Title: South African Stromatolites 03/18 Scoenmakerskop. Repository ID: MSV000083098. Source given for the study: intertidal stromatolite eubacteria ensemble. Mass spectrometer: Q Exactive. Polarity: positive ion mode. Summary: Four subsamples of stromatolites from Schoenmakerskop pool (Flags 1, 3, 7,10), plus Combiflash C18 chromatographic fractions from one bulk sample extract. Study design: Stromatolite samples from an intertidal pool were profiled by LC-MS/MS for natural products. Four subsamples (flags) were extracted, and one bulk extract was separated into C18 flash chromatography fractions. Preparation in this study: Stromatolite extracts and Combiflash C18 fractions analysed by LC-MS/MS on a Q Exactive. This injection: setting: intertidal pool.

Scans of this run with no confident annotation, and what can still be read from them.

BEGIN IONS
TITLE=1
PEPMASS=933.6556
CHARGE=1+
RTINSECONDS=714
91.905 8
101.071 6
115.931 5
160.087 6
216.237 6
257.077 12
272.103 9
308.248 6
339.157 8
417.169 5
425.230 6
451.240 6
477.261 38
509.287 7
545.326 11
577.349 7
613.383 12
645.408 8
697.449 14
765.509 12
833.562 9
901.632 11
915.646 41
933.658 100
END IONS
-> Mass differences fit H2O to 915.646, CH4O to 901.632. Low-mass fragments fit 160.087 C9H10N3+, 101.071 C4H9N2O+.

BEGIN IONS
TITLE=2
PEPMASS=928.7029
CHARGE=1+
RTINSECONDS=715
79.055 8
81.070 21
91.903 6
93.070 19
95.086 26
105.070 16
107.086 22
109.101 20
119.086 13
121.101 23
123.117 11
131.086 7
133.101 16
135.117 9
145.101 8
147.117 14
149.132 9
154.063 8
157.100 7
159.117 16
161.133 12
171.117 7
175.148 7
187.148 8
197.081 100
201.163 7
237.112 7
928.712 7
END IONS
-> Low-mass fragments fit 171.117 C13H15+, 161.133 C12H17+, 159.117 C12H15+, 149.132 C11H17+, 147.117 C11H15+, 145.101 C11H13+, 135.117 C10H15+, 133.101 C10H13+, 131.086 C10H11+, 123.117 C9H15+, 121.101 C9H13+, 119.086 C9H11+, 109.101 C8H13+, 107.086 C8H11+, 105.070 C8H9+, 95.086 C7H11+, 93.070 C7H9+, 81.070 C6H9+, 79.055 C6H7+.

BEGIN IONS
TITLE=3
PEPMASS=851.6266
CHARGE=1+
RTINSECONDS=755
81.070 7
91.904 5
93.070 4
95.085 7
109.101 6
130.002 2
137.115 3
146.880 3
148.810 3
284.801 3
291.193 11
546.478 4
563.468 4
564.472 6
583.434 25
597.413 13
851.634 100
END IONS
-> Low-mass fragments fit 109.101 C8H13+, 95.085 C7H11+, 93.070 C7H9+, 81.070 C6H9+.

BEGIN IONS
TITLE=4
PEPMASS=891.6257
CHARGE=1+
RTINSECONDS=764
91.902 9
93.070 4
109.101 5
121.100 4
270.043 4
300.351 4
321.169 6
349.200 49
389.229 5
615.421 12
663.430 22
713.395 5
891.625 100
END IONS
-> Low-mass fragments fit 109.101 C8H13+, 93.070 C7H9+.

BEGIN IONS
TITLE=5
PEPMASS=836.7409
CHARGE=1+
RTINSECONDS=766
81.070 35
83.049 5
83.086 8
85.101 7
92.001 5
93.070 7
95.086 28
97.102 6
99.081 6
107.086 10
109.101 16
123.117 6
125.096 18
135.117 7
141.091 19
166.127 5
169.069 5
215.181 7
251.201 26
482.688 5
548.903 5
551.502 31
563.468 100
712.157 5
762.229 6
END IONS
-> Low-mass fragments fit 141.091 C8H13O2+, 135.117 C10H15+, 125.096 C8H13O+, 123.117 C9H15+, 109.101 C8H13+, 107.086 C8H11+, 99.081 C6H11O+, 97.102 C7H13+, 95.086 C7H11+, 93.070 C7H9+, 85.101 C6H13+, 83.086 C6H11+, 81.070 C6H9+.

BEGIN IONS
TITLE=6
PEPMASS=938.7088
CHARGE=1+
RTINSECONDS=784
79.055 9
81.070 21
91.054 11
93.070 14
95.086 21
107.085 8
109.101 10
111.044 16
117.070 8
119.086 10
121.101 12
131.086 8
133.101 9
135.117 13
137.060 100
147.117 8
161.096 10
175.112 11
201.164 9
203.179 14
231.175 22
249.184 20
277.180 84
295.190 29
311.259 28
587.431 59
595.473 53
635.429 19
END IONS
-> Low-mass fragments fit 147.117 C11H15+, 135.117 C10H15+, 133.101 C10H13+, 131.086 C10H11+, 121.101 C9H13+, 119.086 C9H11+, 117.070 C9H9+, 111.044 C6H7O2+, 109.101 C8H13+, 107.085 C8H11+, 95.086 C7H11+, 93.070 C7H9+, 91.054 C7H7+, 81.070 C6H9+, 79.055 C6H7+.

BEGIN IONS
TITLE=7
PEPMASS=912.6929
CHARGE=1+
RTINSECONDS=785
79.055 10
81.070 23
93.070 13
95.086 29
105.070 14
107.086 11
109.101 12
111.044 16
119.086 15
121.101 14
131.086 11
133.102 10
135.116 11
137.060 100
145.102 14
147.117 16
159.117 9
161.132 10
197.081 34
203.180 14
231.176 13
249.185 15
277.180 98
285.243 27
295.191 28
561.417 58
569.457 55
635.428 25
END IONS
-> Low-mass fragments fit 161.132 C12H17+, 159.117 C12H15+, 147.117 C11H15+, 145.102 C11H13+, 135.116 C10H15+, 133.102 C10H13+, 131.086 C10H11+, 121.101 C9H13+, 119.086 C9H11+, 111.044 C6H7O2+, 109.101 C8H13+, 107.086 C8H11+, 105.070 C8H9+, 95.086 C7H11+, 93.070 C7H9+, 81.070 C6H9+, 79.055 C6H7+.

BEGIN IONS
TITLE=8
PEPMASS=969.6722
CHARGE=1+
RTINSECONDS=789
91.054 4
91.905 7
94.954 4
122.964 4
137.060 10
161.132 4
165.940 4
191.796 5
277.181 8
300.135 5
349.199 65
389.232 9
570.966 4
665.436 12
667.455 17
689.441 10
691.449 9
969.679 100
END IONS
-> Low-mass fragments fit 161.132 C12H17+, 91.054 C7H7+.

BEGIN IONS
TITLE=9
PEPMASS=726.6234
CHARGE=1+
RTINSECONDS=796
79.055 3
81.070 17 C6H9+
83.086 5 C6H11+
85.101 6 C6H13+
91.055 2
95.086 16 C7H11+
97.101 4
99.081 2
107.086 3
109.101 15 C8H13+
119.085 3
121.101 4 C9H13+
123.117 6 C9H15+
125.133 3
127.112 18 C8H15O+
135.117 5 C10H15+
137.132 4
161.133 3
173.989 3
201.149 6 C11H21O3+
217.196 4
235.206 4 C16H27O+
239.237 4 C16H31O+
283.325 2
313.274 5 C19H37O3+
435.347 22
439.379 100 C27H51O4+
547.471 24
END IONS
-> Tentative composition C43H84NO7+.

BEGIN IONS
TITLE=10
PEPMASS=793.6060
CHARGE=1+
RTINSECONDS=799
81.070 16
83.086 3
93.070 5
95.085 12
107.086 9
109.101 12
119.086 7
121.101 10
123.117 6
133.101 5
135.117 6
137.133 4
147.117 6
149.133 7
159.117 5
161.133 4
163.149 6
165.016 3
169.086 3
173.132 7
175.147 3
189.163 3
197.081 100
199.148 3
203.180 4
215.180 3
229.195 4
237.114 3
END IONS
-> Low-mass fragments fit 173.132 C13H17+, 163.149 C12H19+, 159.117 C12H15+, 149.133 C11H17+, 147.117 C11H15+, 135.117 C10H15+, 133.101 C10H13+, 123.117 C9H15+, 121.101 C9H13+, 119.086 C9H11+, 109.101 C8H13+, 107.086 C8H11+, 95.085 C7H11+, 81.070 C6H9+.

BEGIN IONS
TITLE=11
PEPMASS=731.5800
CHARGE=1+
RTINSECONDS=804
81.070 4 C6H9+
83.086 2 C6H11+
85.101 1 C6H13+
91.902 1
91.907 1
95.086 3 C7H11+
97.101 1 C7H13+
109.101 4 C8H13+
127.042 1
127.112 2 C8H15O+
137.133 1 C10H17+
259.008 1
275.198 1 C16H28NaO2+
293.209 11 C16H30NaO3+
294.348 1
313.278 1
317.718 1
431.229 1
439.379 4 C27H51O4+
461.361 1
475.340 8 C27H48NaO5+
499.055 1
539.775 1
547.472 1
559.418 1
587.463 10 C35H64NaO5+
663.444 1
731.580 100 precursor
END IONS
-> Tentative composition C43H80NaO7+.

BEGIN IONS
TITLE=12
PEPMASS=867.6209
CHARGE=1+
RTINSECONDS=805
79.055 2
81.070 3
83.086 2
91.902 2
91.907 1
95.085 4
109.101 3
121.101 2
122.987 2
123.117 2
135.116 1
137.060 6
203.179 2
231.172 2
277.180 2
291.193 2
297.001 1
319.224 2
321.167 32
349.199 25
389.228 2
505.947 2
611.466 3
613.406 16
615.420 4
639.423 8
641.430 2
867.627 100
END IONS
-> Low-mass fragments fit 123.117 C9H15+, 121.101 C9H13+, 109.101 C8H13+, 95.085 C7H11+, 83.086 C6H11+, 81.070 C6H9+, 79.055 C6H7+.

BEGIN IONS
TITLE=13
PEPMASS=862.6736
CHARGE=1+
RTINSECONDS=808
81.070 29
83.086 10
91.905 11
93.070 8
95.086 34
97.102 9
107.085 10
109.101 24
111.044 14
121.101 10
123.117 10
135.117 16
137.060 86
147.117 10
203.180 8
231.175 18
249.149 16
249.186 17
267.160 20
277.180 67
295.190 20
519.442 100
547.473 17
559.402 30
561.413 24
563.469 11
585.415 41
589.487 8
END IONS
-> Low-mass fragments fit 147.117 C11H15+, 135.117 C10H15+, 123.117 C9H15+, 121.101 C9H13+, 111.044 C6H7O2+, 109.101 C8H13+, 107.085 C8H11+, 97.102 C7H13+, 95.086 C7H11+, 93.070 C7H9+, 83.086 C6H11+, 81.070 C6H9+.

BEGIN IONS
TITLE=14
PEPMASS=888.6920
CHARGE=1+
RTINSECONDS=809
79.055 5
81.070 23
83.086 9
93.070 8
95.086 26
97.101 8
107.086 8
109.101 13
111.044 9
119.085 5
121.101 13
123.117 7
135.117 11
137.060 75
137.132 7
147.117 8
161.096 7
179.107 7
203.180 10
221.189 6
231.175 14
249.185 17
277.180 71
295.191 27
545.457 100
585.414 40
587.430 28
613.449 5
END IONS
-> Low-mass fragments fit 147.117 C11H15+, 137.132 C10H17+, 135.117 C10H15+, 123.117 C9H15+, 121.101 C9H13+, 119.085 C9H11+, 111.044 C6H7O2+, 109.101 C8H13+, 107.086 C8H11+, 97.101 C7H13+, 95.086 C7H11+, 93.070 C7H9+, 83.086 C6H11+, 81.070 C6H9+.

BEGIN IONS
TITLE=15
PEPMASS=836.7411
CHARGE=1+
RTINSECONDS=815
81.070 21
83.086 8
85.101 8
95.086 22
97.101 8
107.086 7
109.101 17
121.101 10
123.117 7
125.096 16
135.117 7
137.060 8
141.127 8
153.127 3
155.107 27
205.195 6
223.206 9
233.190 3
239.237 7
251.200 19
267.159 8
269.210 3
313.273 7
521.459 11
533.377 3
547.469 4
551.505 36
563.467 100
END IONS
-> Low-mass fragments fit 155.107 C9H15O2+, 141.127 C9H17O+, 135.117 C10H15+, 125.096 C8H13O+, 123.117 C9H15+, 121.101 C9H13+, 109.101 C8H13+, 107.086 C8H11+, 97.101 C7H13+, 95.086 C7H11+, 85.101 C6H13+, 83.086 C6H11+, 81.070 C6H9+.

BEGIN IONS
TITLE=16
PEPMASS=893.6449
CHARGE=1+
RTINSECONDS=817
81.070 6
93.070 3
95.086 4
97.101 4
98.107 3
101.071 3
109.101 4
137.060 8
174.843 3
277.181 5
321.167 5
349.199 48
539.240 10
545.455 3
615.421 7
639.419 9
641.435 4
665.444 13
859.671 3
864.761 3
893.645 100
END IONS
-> Low-mass fragments fit 109.101 C8H13+, 101.071 C4H9N2O+, 97.101 C7H13+, 95.086 C7H11+, 93.070 C7H9+, 81.070 C6H9+.

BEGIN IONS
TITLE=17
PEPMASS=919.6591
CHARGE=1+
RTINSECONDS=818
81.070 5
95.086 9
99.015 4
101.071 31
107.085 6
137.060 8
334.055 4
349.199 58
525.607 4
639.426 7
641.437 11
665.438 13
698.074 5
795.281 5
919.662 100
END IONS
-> Low-mass fragments fit 107.085 C8H11+, 101.071 C4H9N2O+, 95.086 C7H11+, 81.070 C6H9+.
